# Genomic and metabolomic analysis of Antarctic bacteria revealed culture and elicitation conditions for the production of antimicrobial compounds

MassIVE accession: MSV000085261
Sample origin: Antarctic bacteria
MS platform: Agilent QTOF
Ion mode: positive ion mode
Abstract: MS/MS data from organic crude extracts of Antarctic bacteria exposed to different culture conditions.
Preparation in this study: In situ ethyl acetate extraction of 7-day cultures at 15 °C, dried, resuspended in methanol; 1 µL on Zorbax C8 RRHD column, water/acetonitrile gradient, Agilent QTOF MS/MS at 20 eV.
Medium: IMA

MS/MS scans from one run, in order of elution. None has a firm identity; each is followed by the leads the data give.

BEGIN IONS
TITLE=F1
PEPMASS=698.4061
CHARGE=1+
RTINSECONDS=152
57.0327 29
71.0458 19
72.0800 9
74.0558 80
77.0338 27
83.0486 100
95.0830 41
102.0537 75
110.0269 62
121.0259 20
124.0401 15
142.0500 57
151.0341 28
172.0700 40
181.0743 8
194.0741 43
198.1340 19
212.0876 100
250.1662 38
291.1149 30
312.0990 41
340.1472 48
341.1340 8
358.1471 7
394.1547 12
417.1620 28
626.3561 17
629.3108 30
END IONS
Low-mass fragments fit 102.0537 C4H8NO2+, 72.0800 C4H10N+, 57.0327 C3H5O+.

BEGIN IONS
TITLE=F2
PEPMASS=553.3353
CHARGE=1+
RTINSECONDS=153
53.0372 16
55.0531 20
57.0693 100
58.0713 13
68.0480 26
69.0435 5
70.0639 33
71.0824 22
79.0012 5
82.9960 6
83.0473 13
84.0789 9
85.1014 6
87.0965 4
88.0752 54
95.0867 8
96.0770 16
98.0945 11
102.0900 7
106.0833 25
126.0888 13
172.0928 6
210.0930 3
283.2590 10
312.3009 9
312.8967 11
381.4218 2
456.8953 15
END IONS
Low-mass fragments fit 98.0945 C6H12N+, 95.0867 C7H11+, 88.0752 C4H10NO+, 85.1014 C6H13+, 84.0789 C5H10N+, 70.0639 C4H8N+, 69.0435 C3H5N2+, 57.0693 C4H9+, 55.0531 C4H7+. Possible markers: 70.0639 (proline immonium).

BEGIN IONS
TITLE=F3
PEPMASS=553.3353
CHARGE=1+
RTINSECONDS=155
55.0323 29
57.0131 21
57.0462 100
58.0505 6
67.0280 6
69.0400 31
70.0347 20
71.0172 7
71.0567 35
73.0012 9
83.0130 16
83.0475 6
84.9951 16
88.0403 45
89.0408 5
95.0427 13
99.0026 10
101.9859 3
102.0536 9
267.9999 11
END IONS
Tentative composition C28H50NaO9+. This ion alone may not settle the call. Much of the strong signal is not assigned to this ion.

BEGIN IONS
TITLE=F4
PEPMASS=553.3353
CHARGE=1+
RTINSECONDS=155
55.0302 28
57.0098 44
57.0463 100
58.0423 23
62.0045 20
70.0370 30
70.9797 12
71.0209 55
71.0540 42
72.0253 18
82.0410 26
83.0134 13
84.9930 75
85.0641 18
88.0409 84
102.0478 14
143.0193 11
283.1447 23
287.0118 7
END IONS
Tentative composition C28H50NaO9+. This ion alone may not settle the call. Much of the strong signal is not assigned to this ion.

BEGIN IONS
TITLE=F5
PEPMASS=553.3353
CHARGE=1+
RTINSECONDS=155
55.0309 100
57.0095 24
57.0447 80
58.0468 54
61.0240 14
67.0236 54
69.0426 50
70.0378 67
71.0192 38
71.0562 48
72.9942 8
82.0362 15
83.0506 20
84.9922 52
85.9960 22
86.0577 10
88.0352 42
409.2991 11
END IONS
Tentative composition C28H50NaO9+. This ion alone may not settle the call. Much of the strong signal is not assigned to this ion.

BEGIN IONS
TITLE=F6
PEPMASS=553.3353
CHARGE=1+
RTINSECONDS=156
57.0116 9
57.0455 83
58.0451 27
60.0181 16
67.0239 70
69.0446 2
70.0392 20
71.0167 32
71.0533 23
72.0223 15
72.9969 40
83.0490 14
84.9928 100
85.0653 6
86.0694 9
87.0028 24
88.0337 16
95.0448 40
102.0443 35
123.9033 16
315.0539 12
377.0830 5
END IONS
Tentative composition C28H50NaO9+. This ion alone may not settle the call. Much of the strong signal is not assigned to this ion.

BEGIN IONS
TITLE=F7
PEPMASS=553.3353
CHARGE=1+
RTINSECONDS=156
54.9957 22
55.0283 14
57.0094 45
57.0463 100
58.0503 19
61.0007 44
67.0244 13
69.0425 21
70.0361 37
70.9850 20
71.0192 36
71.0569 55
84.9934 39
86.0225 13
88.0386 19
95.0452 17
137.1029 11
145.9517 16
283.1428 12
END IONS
Tentative composition C28H50NaO9+. This ion alone may not settle the call. Much of the strong signal is not assigned to this ion.

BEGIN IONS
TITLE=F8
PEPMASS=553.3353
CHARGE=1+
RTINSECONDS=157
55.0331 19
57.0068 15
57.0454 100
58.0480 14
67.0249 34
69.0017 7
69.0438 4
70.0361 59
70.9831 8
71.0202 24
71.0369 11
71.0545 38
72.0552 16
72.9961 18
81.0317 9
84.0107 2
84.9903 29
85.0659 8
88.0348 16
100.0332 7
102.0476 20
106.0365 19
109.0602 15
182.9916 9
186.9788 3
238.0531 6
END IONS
Tentative composition C28H50NaO9+. This ion alone may not settle the call. Much of the strong signal is not assigned to this ion.
